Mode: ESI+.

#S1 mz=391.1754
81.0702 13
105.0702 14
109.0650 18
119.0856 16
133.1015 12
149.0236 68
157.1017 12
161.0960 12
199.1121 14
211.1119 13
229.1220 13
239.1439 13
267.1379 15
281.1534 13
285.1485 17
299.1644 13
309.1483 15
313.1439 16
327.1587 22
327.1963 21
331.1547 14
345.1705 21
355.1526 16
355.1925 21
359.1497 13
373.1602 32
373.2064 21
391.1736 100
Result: [M+H]+ of C21H26O7; best candidate, uncertain: Salvinorin B, COC(=O)C1CC(O)C(=O)C2C1(C)CCC1C(=O)OC(c3ccoc3)CC12C. Elutes at 424 s.
Candidates for C21H26O7 [M+H]+, with the chance of each: Salvinorin B, COC(=O)C1CC(O)C(=O)C2C1(C)CCC1C(=O)OC(c3ccoc3)CC12C (0.67); other (0.33)
Peaks: 81.0702 C6H9+; 105.0702 C8H9+; 109.0650 C7H9O+; 119.0856 C9H11+; 133.1015 C10H13+; 149.0236 C8H5O3+; 157.1017 C12H13+; 161.0960 C11H13O+; 199.1121 C14H15O+; 211.1119 C15H15O+; 229.1220 C15H17O2+; 239.1439 C17H19O+; 267.1379 C18H19O2+; 281.1534 C19H21O2+; 285.1485 C18H21O3+; 299.1644 C19H23O3+; 309.1483 C20H21O3+; 313.1439 C19H21O4+; 327.1587 C20H23O4+; 331.1547 C19H23O5+; 345.1705 C20H25O5+; 359.1497 C20H23O6+; 391.1736 C21H27O7+ precursor

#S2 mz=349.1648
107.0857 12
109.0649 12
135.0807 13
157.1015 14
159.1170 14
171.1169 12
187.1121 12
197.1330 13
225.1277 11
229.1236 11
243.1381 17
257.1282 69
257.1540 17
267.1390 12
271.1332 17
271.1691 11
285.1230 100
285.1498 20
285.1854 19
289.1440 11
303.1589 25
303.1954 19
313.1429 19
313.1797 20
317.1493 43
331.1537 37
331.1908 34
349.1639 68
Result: Likely formula C19H24O6 ([M+H]+, ion C19H25O6+). Elutes at 424 s.
Peaks: 107.0857 C8H11+; 109.0649 C7H9O+; 135.0807 C9H11O+; 157.1015 C12H13+; 159.1170 C12H15+; 171.1169 C13H15+; 187.1121 C13H15O+; 197.1330 C15H17+; 225.1277 C16H17O+; 229.1236 C15H17O2+; 243.1381 C16H19O2+; 257.1540 C17H21O2+; 267.1390 C18H19O2+; 271.1332 C17H19O3+; 271.1691 C18H23O2+; 285.1498 C18H21O3+; 289.1440 C17H21O4+; 303.1589 C18H23O4+; 313.1429 C19H21O4+; 331.1537 C19H23O5+; 349.1639 C19H25O6+ precursor

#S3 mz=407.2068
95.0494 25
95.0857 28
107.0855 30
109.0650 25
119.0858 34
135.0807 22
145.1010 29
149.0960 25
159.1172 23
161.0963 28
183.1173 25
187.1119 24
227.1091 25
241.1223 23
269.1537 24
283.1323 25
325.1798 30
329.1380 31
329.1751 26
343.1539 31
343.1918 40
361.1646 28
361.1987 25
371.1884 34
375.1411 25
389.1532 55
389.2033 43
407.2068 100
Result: Likely formula C22H30O7 ([M+H]+, ion C22H31O7+). Elutes at 425 s.
Peaks: 95.0494 C6H7O+; 95.0857 C7H11+; 107.0855 C8H11+; 109.0650 C7H9O+; 119.0858 C9H11+; 135.0807 C9H11O+; 145.1010 C11H13+; 149.0960 C10H13O+; 159.1172 C12H15+; 161.0963 C11H13O+; 183.1173 C14H15+; 187.1119 C13H15O+; 241.1223 C16H17O2+; 269.1537 C18H21O2+; 325.1798 C21H25O3+; 329.1380 C19H21O5+; 329.1751 C20H25O4+; 343.1539 C20H23O5+; 343.1918 C21H27O4+; 361.1646 C20H25O6+; 407.2068 C22H31O7+ precursor

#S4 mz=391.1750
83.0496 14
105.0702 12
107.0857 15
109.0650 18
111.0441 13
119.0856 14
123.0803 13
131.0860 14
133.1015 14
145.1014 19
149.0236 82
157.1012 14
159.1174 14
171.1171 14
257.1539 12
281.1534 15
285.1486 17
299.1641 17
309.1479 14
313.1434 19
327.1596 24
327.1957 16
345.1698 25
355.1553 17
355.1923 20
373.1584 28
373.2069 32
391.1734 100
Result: Likely formula C21H26O7 ([M+H]+, ion C21H27O7+). Elutes at 429 s.
Candidates for C21H26O7 [M+H]+, with the chance of each: Salvinorin B, COC(=O)C1CC(O)C(=O)C2C1(C)CCC1C(=O)OC(c3ccoc3)CC12C (0.17); other (0.83)
Peaks: 83.0496 C5H7O+; 105.0702 C8H9+; 107.0857 C8H11+; 109.0650 C7H9O+; 111.0441 C6H7O2+; 119.0856 C9H11+; 123.0803 C8H11O+; 131.0860 C10H11+; 133.1015 C10H13+; 145.1014 C11H13+; 149.0236 C8H5O3+; 157.1012 C12H13+; 159.1174 C12H15+; 171.1171 C13H15+; 257.1539 C17H21O2+; 281.1534 C19H21O2+; 285.1486 C18H21O3+; 299.1641 C19H23O3+; 309.1479 C20H21O3+; 313.1434 C19H21O4+; 327.1596 C20H23O4+; 345.1698 C20H25O5+; 355.1553 C21H23O5+; 391.1734 C21H27O7+ precursor

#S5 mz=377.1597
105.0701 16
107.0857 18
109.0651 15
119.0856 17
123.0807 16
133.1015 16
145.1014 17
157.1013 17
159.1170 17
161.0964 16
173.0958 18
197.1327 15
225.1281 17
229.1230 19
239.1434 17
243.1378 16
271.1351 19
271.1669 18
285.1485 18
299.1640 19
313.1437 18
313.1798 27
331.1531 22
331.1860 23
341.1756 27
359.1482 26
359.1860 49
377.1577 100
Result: Precursor loses CH2O2 + H2O to 313.1437. Low-mass fragments fit 159.1170 C12H15+, 157.1013 C12H13+, 145.1014 C11H13+, 133.1015 C10H13+, 123.0807 C8H11O+, 119.0856 C9H11+, 109.0651 C7H9O+, 107.0857 C8H11+, 105.0701 C8H9+. Formula: undetermined. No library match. Elutes at 430 s.

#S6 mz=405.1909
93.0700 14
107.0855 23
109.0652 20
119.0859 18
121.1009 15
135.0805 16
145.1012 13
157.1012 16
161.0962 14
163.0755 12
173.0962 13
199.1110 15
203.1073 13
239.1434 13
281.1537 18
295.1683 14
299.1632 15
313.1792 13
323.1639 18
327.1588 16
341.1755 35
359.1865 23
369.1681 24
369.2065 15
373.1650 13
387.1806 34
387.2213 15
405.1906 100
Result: Likely formula C22H28O7 ([M+H]+, ion C22H29O7+). Elutes at 432 s.
Peaks: 93.0700 C7H9+; 107.0855 C8H11+; 109.0652 C7H9O+; 119.0859 C9H11+; 121.1009 C9H13+; 135.0805 C9H11O+; 145.1012 C11H13+; 157.1012 C12H13+; 161.0962 C11H13O+; 163.0755 C10H11O2+; 173.0962 C12H13O+; 199.1110 C14H15O+; 203.1073 C13H15O2+; 239.1434 C17H19O+; 281.1537 C19H21O2+; 313.1792 C20H25O3+; 323.1639 C21H23O3+; 327.1588 C20H23O4+; 341.1755 C21H25O4+; 359.1865 C21H27O5+; 373.1650 C21H25O6+; 387.1806 C22H27O6+; 405.1906 C22H29O7+ precursor

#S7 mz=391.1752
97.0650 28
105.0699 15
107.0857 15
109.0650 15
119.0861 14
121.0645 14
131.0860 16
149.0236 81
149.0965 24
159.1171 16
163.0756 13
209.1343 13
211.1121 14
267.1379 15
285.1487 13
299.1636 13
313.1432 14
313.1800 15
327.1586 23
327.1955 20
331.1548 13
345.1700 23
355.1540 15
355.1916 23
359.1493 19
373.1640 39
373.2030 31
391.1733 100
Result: Likely formula C21H26O7 ([M+H]+, ion C21H27O7+). Elutes at 436 s.
Peaks: 97.0650 C6H9O+; 105.0699 C8H9+; 107.0857 C8H11+; 109.0650 C7H9O+; 119.0861 C9H11+; 121.0645 C8H9O+; 131.0860 C10H11+; 149.0236 C8H5O3+; 149.0965 C10H13O+; 159.1171 C12H15+; 163.0756 C10H11O2+; 211.1121 C15H15O+; 267.1379 C18H19O2+; 285.1487 C18H21O3+; 299.1636 C19H23O3+; 313.1432 C19H21O4+; 313.1800 C20H25O3+; 327.1586 C20H23O4+; 331.1548 C19H23O5+; 345.1700 C20H25O5+; 355.1540 C21H23O5+; 359.1493 C20H23O6+; 373.1640 C21H25O6+; 391.1733 C21H27O7+ precursor

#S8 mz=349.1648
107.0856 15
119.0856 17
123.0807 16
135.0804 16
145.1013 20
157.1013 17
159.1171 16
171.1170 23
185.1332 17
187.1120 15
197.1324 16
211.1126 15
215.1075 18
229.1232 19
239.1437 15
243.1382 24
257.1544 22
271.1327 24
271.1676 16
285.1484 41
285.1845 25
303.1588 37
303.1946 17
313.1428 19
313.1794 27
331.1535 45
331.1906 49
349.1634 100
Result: Likely formula C19H24O6 ([M+H]+, ion C19H25O6+). Elutes at 437 s.
Peaks: 107.0856 C8H11+; 119.0856 C9H11+; 123.0807 C8H11O+; 135.0804 C9H11O+; 145.1013 C11H13+; 157.1013 C12H13+; 159.1171 C12H15+; 171.1170 C13H15+; 185.1332 C14H17+; 187.1120 C13H15O+; 197.1324 C15H17+; 211.1126 C15H15O+; 215.1075 C14H15O2+; 229.1232 C15H17O2+; 239.1437 C17H19O+; 243.1382 C16H19O2+; 257.1544 C17H21O2+; 271.1327 C17H19O3+; 285.1484 C18H21O3+; 303.1588 C18H23O4+; 313.1428 C19H21O4+; 331.1535 C19H23O5+; 349.1634 C19H25O6+ precursor

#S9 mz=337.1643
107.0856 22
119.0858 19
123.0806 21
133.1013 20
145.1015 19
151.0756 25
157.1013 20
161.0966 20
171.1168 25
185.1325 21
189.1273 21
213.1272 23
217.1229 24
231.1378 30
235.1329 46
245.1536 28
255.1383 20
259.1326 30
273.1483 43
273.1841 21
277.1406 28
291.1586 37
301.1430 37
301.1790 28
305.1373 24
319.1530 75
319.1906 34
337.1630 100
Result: Precursor loses H2O to 319.1530, 2 H2O to 301.1430, CH2O2 to 291.1586, CH2O2 + H2O to 273.1483. Low-mass fragments fit 171.1168 C13H15+, 157.1013 C12H13+, 145.1015 C11H13+, 133.1013 C10H13+, 123.0806 C8H11O+, 119.0858 C9H11+, 107.0856 C8H11+. Formula: undetermined. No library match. Elutes at 443 s.

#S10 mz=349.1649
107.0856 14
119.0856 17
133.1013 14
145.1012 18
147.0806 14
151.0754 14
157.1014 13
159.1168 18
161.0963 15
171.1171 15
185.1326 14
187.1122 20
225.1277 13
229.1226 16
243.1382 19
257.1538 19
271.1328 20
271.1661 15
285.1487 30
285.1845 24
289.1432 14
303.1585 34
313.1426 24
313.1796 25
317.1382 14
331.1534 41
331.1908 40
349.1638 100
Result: Likely formula C19H24O6 ([M+H]+, ion C19H25O6+). Elutes at 443 s.
Peaks: 107.0856 C8H11+; 119.0856 C9H11+; 133.1013 C10H13+; 145.1012 C11H13+; 147.0806 C10H11O+; 151.0754 C9H11O2+; 157.1014 C12H13+; 159.1168 C12H15+; 161.0963 C11H13O+; 171.1171 C13H15+; 185.1326 C14H17+; 187.1122 C13H15O+; 225.1277 C16H17O+; 229.1226 C15H17O2+; 243.1382 C16H19O2+; 257.1538 C17H21O2+; 271.1328 C17H19O3+; 285.1487 C18H21O3+; 289.1432 C17H21O4+; 303.1585 C18H23O4+; 317.1382 C18H21O5+; 331.1534 C19H23O5+; 349.1638 C19H25O6+ precursor

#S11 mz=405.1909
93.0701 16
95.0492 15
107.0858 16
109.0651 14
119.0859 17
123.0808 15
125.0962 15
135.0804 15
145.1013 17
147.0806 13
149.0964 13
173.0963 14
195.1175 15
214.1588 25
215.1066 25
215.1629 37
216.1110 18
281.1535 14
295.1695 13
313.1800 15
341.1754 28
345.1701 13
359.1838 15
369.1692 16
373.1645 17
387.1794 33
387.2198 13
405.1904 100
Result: Likely formula C22H28O7 ([M+H]+, ion C22H29O7+). Elutes at 450 s.
Peaks: 93.0701 C7H9+; 95.0492 C6H7O+; 107.0858 C8H11+; 109.0651 C7H9O+; 119.0859 C9H11+; 123.0808 C8H11O+; 125.0962 C8H13O+; 135.0804 C9H11O+; 145.1013 C11H13+; 147.0806 C10H11O+; 149.0964 C10H13O+; 173.0963 C12H13O+; 195.1175 C15H15+; 215.1066 C14H15O2+; 281.1535 C19H21O2+; 295.1695 C20H23O2+; 313.1800 C20H25O3+; 341.1754 C21H25O4+; 345.1701 C20H25O5+; 369.1692 C22H25O5+; 373.1645 C21H25O6+; 387.1794 C22H27O6+; 405.1904 C22H29O7+ precursor

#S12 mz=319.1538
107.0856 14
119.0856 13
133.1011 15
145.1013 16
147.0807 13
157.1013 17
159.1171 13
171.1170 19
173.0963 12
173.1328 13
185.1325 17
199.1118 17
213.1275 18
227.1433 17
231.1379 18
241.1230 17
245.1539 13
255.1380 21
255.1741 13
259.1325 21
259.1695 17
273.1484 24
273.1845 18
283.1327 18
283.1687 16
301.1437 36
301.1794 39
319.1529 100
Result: Composition C18H23O5+; not identified further. Elutes at 454 s.
Candidates for C18H22O5 [M+H]+, with the chance of each: Eurycolactone D, CC1CC(=O)C2(C)C1=CC(=O)C1(C)C3C(=O)OC(C3C)C(O)C21 (0.27); other (0.73)
Peaks: 107.0856 C8H11+; 119.0856 C9H11+; 133.1011 C10H13+; 145.1013 C11H13+; 147.0807 C10H11O+; 157.1013 C12H13+; 159.1171 C12H15+; 171.1170 C13H15+; 173.0963 C12H13O+; 173.1328 C13H17+; 185.1325 C14H17+; 199.1118 C14H15O+; 213.1275 C15H17O+; 227.1433 C16H19O+; 231.1379 C15H19O2+; 241.1230 C16H17O2+; 245.1539 C16H21O2+; 255.1380 C17H19O2+; 259.1325 C16H19O3+; 273.1484 C17H21O3+; 283.1327 C18H19O3+; 301.1437 C18H21O4+; 319.1529 C18H23O5+ precursor

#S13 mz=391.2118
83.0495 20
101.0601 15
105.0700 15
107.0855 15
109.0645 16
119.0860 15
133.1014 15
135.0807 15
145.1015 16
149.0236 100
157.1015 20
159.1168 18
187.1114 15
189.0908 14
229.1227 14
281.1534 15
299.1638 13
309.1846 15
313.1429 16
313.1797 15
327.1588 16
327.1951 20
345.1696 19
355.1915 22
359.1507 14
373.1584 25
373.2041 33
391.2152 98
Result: Precursor loses 2 H2O to 355.1915, C2H6O to 345.1696, CH2O2 + H2O to 327.1951. Low-mass fragments fit 159.1168 C12H15+, 157.1015 C12H13+, 145.1015 C11H13+, 135.0807 C9H11O+, 133.1014 C10H13+, 119.0860 C9H11+, 107.0855 C8H11+, 105.0700 C8H9+, 101.0601 C5H9O2+, 83.0495 C5H7O+. Formula: undetermined. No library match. Elutes at 456 s.

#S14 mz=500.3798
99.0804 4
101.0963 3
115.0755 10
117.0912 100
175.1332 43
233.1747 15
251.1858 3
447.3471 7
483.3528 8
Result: Likely PPG (8), CC(O)COC(C)COC(C)COC(C)COC(C)COC(C)COC(C)COC(C)CO (C24H50O9, [M+NH4]+). Class: Organooxygen compounds. Elutes at 461 s.
Candidates for C24H50O9 [M+NH4]+, with the chance of each: PPG (8), CC(O)COC(C)COC(C)COC(C)COC(C)COC(C)COC(C)COC(C)CO (0.77); OCCCOCCCOCCCOCCCOCCCOCCCOCCCOCCCO (0.05); CC(O)COC(C)COC(C)COC(C)COCC(C)OCC(C)OCC(C)OCC(C)O (0.04); other (0.14)
Peaks: 99.0804 C6H11O+; 115.0755 C6H11O2+; 117.0912 C6H13O2+; 175.1332 C9H19O3+; 233.1747 C12H25O4+; 483.3528 C24H51O9+

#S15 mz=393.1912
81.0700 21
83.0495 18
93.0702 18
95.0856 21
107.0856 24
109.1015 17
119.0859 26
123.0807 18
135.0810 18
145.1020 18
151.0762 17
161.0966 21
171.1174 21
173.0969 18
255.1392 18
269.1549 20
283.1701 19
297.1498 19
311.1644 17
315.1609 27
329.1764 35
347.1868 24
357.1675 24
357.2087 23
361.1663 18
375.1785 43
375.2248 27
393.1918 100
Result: Likely formula C21H28O7 ([M+H]+, ion C21H29O7+). Elutes at 462 s.
Peaks: 81.0700 C6H9+; 83.0495 C5H7O+; 93.0702 C7H9+; 95.0856 C7H11+; 107.0856 C8H11+; 109.1015 C8H13+; 119.0859 C9H11+; 123.0807 C8H11O+; 135.0810 C9H11O+; 145.1020 C11H13+; 151.0762 C9H11O2+; 161.0966 C11H13O+; 171.1174 C13H15+; 173.0969 C12H13O+; 255.1392 C17H19O2+; 269.1549 C18H21O2+; 283.1701 C19H23O2+; 297.1498 C19H21O3+; 311.1644 C20H23O3+; 329.1764 C20H25O4+; 347.1868 C20H27O5+; 361.1663 C20H25O6+; 393.1918 C21H29O7+ precursor

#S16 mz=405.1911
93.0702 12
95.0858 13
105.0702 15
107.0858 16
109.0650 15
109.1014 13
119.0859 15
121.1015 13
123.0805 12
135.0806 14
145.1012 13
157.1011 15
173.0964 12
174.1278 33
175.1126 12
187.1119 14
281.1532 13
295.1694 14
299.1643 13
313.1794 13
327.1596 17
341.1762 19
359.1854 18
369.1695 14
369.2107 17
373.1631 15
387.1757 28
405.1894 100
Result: Likely formula C22H28O7 ([M+H]+, ion C22H29O7+). Elutes at 463 s.
Peaks: 93.0702 C7H9+; 95.0858 C7H11+; 105.0702 C8H9+; 107.0858 C8H11+; 109.0650 C7H9O+; 109.1014 C8H13+; 119.0859 C9H11+; 121.1015 C9H13+; 123.0805 C8H11O+; 135.0806 C9H11O+; 145.1012 C11H13+; 157.1011 C12H13+; 173.0964 C12H13O+; 175.1126 C12H15O+; 187.1119 C13H15O+; 281.1532 C19H21O2+; 295.1694 C20H23O2+; 299.1643 C19H23O3+; 313.1794 C20H25O3+; 327.1596 C20H23O4+; 341.1762 C21H25O4+; 359.1854 C21H27O5+; 369.1695 C22H25O5+; 405.1894 C22H29O7+ precursor

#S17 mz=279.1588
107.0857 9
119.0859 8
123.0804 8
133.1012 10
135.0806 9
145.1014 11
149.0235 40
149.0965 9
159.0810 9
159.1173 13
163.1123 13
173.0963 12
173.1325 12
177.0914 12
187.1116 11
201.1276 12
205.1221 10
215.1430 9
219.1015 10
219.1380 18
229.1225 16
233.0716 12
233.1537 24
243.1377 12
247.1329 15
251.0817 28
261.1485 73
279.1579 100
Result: Likely formula C16H22O4 ([M+H]+, ion C16H23O4+). Elutes at 470 s.
Peaks: 107.0857 C8H11+; 119.0859 C9H11+; 123.0804 C8H11O+; 133.1012 C10H13+; 135.0806 C9H11O+; 145.1014 C11H13+; 149.0235 C8H5O3+; 149.0965 C10H13O+; 159.0810 C11H11O+; 159.1173 C12H15+; 163.1123 C11H15O+; 173.0963 C12H13O+; 173.1325 C13H17+; 177.0914 C11H13O2+; 187.1116 C13H15O+; 201.1276 C14H17O+; 205.1221 C13H17O2+; 215.1430 C15H19O+; 219.1015 C13H15O3+; 219.1380 C14H19O2+; 229.1225 C15H17O2+; 233.1537 C15H21O2+; 243.1377 C16H19O2+; 247.1329 C15H19O3+; 261.1485 C16H21O3+; 279.1579 C16H23O4+ precursor

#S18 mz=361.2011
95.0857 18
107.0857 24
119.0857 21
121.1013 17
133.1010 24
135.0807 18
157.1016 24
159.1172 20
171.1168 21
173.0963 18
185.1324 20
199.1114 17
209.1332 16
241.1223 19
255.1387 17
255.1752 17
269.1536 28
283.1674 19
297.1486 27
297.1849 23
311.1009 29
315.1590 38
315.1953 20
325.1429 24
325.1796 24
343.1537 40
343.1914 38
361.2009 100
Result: Composition C21H29O5+; not identified further. Elutes at 474 s.
Peaks: 95.0857 C7H11+; 107.0857 C8H11+; 119.0857 C9H11+; 121.1013 C9H13+; 133.1010 C10H13+; 135.0807 C9H11O+; 157.1016 C12H13+; 159.1172 C12H15+; 171.1168 C13H15+; 173.0963 C12H13O+; 185.1324 C14H17+; 199.1114 C14H15O+; 209.1332 C16H17+; 241.1223 C16H17O2+; 255.1387 C17H19O2+; 255.1752 C18H23O+; 269.1536 C18H21O2+; 297.1486 C19H21O3+; 297.1849 C20H25O2+; 315.1590 C19H23O4+; 315.1953 C20H27O3+; 325.1796 C21H25O3+; 343.1914 C21H27O4+; 361.2009 C21H29O5+ precursor

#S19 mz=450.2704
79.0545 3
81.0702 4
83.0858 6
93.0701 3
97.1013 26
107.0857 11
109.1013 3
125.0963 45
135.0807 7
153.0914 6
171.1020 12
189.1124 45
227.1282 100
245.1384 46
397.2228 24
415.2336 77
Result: Best ion formula, uncertain: C21H40NO9+. Elutes at 484 s.
Peaks: 83.0858 C6H11+; 97.1013 C7H13+; 107.0857 C8H11+; 125.0963 C8H13O+; 135.0807 C9H11O+; 153.0914 C9H13O2+; 171.1020 C9H15O3+; 189.1124 C9H17O4+; 227.1282 C12H19O4+; 245.1384 C12H21O5+; 397.2228 C21H33O7+; 415.2336 C21H35O8+

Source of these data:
Source given for the study: environmental samples
MS platform: Q-Exactive
Preparation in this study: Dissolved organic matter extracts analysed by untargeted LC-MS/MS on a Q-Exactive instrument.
Method: Q-Exactive LC-MS/MS
Material: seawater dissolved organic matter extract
Title: DOM Scripps Pier - 02162016
MassIVE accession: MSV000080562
